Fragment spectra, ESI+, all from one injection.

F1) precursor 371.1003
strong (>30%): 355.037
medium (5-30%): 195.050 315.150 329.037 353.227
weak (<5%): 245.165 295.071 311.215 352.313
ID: Likely siloxane background ion. This scan alone may not settle the call. (p = 0.93). Retention time: 1247 s.

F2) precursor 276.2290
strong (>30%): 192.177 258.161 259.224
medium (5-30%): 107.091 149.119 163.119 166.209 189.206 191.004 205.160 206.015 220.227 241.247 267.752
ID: The ion is C16H31NNaO+. Another ion of the same compound would help confirm this. Some main peaks are unassigned, so the spectrum may be mixed. Retention time: 1248 s.

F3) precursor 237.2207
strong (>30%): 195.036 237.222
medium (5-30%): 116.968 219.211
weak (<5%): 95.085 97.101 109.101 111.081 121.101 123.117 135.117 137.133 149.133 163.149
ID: The ion is C16H29O+. Retention time: 1249 s.

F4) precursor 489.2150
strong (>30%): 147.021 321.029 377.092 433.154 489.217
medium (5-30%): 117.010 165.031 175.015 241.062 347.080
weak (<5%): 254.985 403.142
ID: Mass differences fit C4H8 to 433.154. Ranked ion formulas (unconfirmed): C28H35NaO4P+ 0.19. Retention time: 1251 s.

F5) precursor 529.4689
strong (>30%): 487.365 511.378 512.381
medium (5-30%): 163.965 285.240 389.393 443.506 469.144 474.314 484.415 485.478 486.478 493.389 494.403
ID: Ion formula probably C32H62N2NaO2+. Another ion of the same compound would help confirm this. Some main peaks are unassigned, so the spectrum may be mixed. Retention time: 1253 s.

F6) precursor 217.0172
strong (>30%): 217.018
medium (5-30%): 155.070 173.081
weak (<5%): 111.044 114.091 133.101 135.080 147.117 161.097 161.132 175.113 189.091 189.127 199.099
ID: Small ions: 111.044 C6H7O2+. Retention time: 1257 s.

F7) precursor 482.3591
strong (>30%): 104.107 [C5H14NO+] 482.360 [C24H53NO6P+ precursor]
medium (5-30%): 184.074 [C5H15NO4P+]
weak (<5%): 125.000
ID: Likely the lipid LPC O-16:0 (C24H52NO6P, [M+H]+). (p = 0.84). Retention time: 1265 s.

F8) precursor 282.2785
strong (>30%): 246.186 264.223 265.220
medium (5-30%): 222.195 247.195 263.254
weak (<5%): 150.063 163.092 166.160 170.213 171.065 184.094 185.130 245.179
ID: Ion formula probably C18H36NO+. Some main peaks are unassigned, so the spectrum may be mixed. Retention time: 1276 s.

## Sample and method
Organism: Homo sapiens
MS platform: LTQ Orbitrap Velos
Preparation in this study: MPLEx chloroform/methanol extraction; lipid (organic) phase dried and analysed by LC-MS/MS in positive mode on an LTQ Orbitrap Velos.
This injection: treatment: mock infection; method: lipidomics, positive mode; time: 12 hours; material: Calu-3 2B4 cells
Dataset: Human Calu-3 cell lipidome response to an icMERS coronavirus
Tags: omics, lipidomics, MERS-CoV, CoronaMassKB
